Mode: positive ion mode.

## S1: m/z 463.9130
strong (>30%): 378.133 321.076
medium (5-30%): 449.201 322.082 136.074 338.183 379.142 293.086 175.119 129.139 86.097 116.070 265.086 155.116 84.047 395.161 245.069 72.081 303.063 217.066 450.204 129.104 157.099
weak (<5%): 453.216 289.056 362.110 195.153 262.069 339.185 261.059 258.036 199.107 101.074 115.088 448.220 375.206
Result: Low-mass fragments fit 129.139 C7H17N2+, 116.070 C5H10NO2+, 72.081 C4H10N+. RT = 3.1 min

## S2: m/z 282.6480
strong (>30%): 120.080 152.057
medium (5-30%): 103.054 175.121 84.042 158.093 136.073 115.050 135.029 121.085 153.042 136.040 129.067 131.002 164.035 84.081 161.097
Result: No confident match or formula. RT = 0.7 min

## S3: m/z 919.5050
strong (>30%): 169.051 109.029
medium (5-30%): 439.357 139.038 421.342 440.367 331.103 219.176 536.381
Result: Composition C49H75O16+; not identified further. RT = 6.7 min

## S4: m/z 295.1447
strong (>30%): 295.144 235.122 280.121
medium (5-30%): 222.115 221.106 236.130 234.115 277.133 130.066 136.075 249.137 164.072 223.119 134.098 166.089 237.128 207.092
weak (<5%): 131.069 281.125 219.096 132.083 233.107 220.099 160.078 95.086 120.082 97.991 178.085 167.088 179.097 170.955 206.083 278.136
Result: Composition C18H19N2O2+; not identified further. RT = 5.2 min

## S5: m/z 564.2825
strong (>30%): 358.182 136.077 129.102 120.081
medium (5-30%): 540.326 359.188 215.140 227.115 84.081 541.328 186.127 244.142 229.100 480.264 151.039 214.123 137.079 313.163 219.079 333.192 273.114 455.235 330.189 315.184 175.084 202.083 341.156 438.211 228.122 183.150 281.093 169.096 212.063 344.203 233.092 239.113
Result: Low-mass fragments fit 129.102 C6H13N2O+, 120.081 C8H10N+, 84.081 C5H10N+. Possible markers: 120.081 (phenylalanine immonium). RT = 3.8 min

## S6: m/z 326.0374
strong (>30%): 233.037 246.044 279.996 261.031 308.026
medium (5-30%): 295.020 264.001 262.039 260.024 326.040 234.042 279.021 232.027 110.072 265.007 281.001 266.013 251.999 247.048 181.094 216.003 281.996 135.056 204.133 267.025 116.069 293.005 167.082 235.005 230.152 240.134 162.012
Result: Likely Urothion, CSc1c(C(O)CO)sc2nc3nc(N)[nH]c(=O)c3nc12 (C11H11N5O3S2, [M+H]+). RT = 2.6 min.
Annotated peaks: 326.040 = C11H12N5O3S2+ precursor; 295.020 = C10H9N5O2S2+•; 279.996 = C9H6N5O2S2+ loss of C2H6O; 264.001 = C9H6N5OS2+ loss of C2H6O2; 262.039 = C10H8N5O2S+ loss of CH4OS; 261.031 = C10H7N5O2S+•; 260.024 = C10H6N5O2S+ loss of CH6OS; 246.044 = C10H8N5OS+ loss of CH4O2S; 167.082 = C8H11N2O2+ loss of C3HN3OS2; 162.012 = C7H4N3S+ loss of C4H8N2O3S; 135.056 = C7H7N2O+ loss of C4H5N3O2S2
Structure candidates for C11H11N5O3S2 [M+H]+, most likely first: Urothion, CSc1c(C(O)CO)sc2nc3nc(N)[nH]c(=O)c3nc12 (77%); not listed (23%)

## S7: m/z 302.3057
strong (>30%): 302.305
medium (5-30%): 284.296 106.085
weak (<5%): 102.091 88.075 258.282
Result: Likely formula C18H39NO2 ([M+H]+, ion C18H40NO2+). This scan alone may not settle the call. RT = 6.0 min.
Annotated peaks: 302.305 = C18H40NO2+ precursor; 106.085 = C4H12NO2+ loss of C14H28; 102.091 = C5H12NO+; 88.075 = C4H10NO+
Structure candidates, most likely first: 2,2'-(Tetradecylimino)diethanol, CCCCCCCCCCCCCCN(CCO)CCO as [M+H]+ (11%); stearic acid, CCCCCCCCCCCCCCCCCC(=O)O as [M+NH4]+ (4%); not listed (85%)

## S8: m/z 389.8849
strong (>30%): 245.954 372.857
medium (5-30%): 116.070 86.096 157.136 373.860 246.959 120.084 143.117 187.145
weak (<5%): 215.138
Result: Losses from the precursor: NH3 to 372.857. Low-mass fragments fit 86.096 C5H12N+. RT = 3.1 min

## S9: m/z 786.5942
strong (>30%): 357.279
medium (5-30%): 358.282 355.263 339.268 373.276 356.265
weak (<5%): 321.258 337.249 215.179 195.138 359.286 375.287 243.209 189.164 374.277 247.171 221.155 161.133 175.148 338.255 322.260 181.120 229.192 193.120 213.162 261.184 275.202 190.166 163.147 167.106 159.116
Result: Composition C48H81O8+; not identified further. The selected precursor is its M+1 isotope peak. RT = 6.2 min

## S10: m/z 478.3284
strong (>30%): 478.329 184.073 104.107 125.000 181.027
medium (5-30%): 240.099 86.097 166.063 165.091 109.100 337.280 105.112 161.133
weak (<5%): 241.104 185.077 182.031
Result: Likely formula C24H48NO6P ([M+H]+, ion C24H49NO6P+). Likely class: Glycerophospholipids. RT = 6.4 min.
Annotated peaks: 478.329 = C24H49NO6P+ precursor; 240.099 = C8H19NO5P+; 184.073 = C5H15NO4P+; 181.027 = C5H10O5P+; 166.063 = C5H13NO3P+; 165.091 = C10H13O2+; 161.133 = C12H17+; 125.000 = C2H6O4P+; 104.107 = C5H14NO+; 86.097 = C5H12N+

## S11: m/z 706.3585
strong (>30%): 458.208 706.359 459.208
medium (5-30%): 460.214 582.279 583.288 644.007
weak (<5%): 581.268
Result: Not annotated. RT = 4.6 min

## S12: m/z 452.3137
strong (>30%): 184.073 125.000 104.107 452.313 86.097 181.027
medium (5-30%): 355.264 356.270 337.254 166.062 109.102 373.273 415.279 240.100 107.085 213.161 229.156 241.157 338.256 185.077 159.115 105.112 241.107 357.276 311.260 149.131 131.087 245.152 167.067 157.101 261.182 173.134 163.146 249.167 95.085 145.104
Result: Likely the lipid LPC O-14:1 (C22H46NO6P, [M+H]+). RT = 6.2 min.
Annotated peaks: 452.313 = C22H47NO6P+ precursor; 241.157 = C10H26O4P+; 240.100 = C8H19NO5P+; 184.073 = C5H15NO4P+; 166.062 = C9H10O3+•; 157.101 = C12H13+; 125.000 = C2H6O4P+; 109.102 = C8H13+; 107.085 = C8H11+; 104.107 = C5H14NO+; 95.085 = C7H11+; 86.097 = C5H12N+

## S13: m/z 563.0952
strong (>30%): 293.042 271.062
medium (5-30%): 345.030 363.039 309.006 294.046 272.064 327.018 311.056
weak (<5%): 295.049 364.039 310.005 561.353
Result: Composition C30H20NaO10+; not identified further. RT = 4.5 min

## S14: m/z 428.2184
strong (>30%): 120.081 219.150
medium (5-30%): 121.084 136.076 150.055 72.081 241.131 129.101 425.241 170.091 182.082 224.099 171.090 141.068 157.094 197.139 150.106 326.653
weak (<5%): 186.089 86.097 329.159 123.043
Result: [M+H]+ of C23H29N3O5; a weak lead is Val-Phe-Tyr, CC(C)C(N)C(=O)NC(Cc1ccccc1)C(=O)NC(Cc1ccc(O)cc1)C(=O)O or something close to it. RT = 3.3 min.
Annotated peaks: 241.131 = C12H19NO4+•; 219.150 = C13H19N2O+; 182.082 = C9H12NO3+; 150.055 = C8H8NO2+; 136.076 = C8H10NO+; 129.101 = C6H13N2O+; 120.081 = C8H10N+; 86.097 = C5H12N+; 72.081 = C4H10N+
Structure candidates for C23H29N3O5 [M+H]+, most likely first: Val-Phe-Tyr, CC(C)C(N)C(=O)NC(Cc1ccccc1)C(=O)NC(Cc1ccc(O)cc1)C(=O)O (53%); Phe-Val-Tyr, CC(C)C(NC(=O)C(N)Cc1ccccc1)C(=O)NC(Cc1ccc(O)cc1)C(=O)O (15%); not listed (32%)

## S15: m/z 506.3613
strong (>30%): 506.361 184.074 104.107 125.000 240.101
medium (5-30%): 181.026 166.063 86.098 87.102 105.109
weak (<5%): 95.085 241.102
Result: Tentatively the lipid LPC O-18:2 (C26H52NO6P, [M+H]+). RT = 7.0 min.
Annotated peaks: 506.361 = C26H53NO6P+ precursor; 184.074 = C5H15NO4P+; 181.026 = C5H10O5P+; 166.063 = C5H13NO3P+; 125.000 = C2H6O4P+; 104.107 = C5H14NO+; 95.085 = C7H11+

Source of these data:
Organism: Acinonyx jubatus
Acquired on: maXis
Sample: time: DAY 21; method: C18 positive ESI maXis; treatment: diet change to new meat diet; health: healthy; material: feces
Data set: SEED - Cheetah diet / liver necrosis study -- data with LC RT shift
